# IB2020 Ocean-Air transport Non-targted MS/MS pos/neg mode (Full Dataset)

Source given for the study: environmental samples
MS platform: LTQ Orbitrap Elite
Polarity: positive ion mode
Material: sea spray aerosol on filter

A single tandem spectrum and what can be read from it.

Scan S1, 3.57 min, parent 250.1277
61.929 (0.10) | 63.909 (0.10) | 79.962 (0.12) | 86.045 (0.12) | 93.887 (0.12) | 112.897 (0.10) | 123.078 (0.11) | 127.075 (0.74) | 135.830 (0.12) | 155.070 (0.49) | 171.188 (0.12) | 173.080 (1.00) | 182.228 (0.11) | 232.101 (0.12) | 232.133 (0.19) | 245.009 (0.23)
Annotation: Best ion formula, uncertain: C10H20NO6+. A better scan would help confirm this.
Peaks: m/z 173.080 C8H13O4+ (C2H7NO2 lost); m/z 155.070 C8H11O3+ (C2H9NO3 lost); m/z 127.075 C7H11O2+
